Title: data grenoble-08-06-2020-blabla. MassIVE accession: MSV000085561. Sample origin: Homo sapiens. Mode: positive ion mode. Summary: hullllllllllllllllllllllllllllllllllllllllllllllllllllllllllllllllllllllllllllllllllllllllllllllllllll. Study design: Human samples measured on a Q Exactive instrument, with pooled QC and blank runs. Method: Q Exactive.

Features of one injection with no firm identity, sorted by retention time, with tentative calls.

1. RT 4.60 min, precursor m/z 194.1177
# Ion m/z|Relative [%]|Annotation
58.066|20|C3H8N+
59.074|1|
107.049|8|C7H7O+ (C4H9NO lost)
135.044|69|C8H7O2+ (C3H9N lost)
194.118|100|C11H16NO2+ (precursor)
Annotation?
Tentatively (4-carboxyphenyl)methyl-trimethylazanium, C[N+](C)(C)Cc1ccc(C(=O)O)cc1 (C11H16NO2, [M]+). (p = 0.58).
Ranked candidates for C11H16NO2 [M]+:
- (4-carboxyphenyl)methyl-trimethylazanium, C[N+](C)(C)Cc1ccc(C(=O)O)cc1 (0.58)
- (3-carboxyphenyl)methyl-trimethylazanium, C[N+](C)(C)Cc1cccc(C(=O)O)c1 (0.06)
- something else (0.36)

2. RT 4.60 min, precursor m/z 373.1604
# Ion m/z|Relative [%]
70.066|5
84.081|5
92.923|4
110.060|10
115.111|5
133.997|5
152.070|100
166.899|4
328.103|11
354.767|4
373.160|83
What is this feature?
Mass differences fit C2H7N to 328.103. Fragments with one fitting formula: 110.060 C6H8NO+, 84.081 C5H10N+.

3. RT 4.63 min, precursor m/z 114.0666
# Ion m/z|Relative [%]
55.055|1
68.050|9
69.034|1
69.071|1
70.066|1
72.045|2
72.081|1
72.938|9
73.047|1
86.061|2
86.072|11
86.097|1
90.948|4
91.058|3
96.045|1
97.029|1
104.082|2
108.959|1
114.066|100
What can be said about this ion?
Tentative composition C4H8N3O+.

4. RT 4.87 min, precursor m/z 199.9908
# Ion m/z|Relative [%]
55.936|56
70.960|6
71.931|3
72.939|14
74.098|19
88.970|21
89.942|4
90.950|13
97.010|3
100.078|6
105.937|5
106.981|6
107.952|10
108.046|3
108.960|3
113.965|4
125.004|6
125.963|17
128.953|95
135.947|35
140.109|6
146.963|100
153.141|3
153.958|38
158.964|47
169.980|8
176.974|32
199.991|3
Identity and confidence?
Reads as inorganic or metal-containing ion. (p = 0.80)

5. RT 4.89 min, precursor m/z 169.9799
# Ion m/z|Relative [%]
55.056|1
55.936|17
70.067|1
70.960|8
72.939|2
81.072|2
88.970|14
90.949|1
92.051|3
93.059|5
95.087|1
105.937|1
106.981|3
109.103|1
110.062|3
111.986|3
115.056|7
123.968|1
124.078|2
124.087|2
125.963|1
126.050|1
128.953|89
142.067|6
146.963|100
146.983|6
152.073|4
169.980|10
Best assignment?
Reads as inorganic or metal-containing ion. (p = 0.80)

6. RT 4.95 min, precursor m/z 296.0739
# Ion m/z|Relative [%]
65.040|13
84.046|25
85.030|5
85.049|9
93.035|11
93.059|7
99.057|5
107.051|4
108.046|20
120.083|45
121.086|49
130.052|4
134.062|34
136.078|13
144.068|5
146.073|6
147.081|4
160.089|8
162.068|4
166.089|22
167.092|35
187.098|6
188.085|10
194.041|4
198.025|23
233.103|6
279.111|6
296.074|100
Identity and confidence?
Fragments with one fitting formula: 121.086 C5H13O3+.

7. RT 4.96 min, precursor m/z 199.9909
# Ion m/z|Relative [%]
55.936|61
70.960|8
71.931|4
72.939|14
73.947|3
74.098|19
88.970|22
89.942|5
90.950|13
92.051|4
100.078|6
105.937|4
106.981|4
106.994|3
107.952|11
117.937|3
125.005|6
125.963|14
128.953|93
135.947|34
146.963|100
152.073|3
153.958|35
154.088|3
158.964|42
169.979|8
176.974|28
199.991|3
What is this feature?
Reads as inorganic or metal-containing ion. (p = 0.80)

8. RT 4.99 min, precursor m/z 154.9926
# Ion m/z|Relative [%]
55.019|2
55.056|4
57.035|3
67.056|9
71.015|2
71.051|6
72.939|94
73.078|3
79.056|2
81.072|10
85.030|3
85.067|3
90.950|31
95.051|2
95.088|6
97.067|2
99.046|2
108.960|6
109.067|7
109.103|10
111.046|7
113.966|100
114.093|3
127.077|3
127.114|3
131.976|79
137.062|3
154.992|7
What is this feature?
Reads as inorganic or metal-containing ion. (p = 0.80)
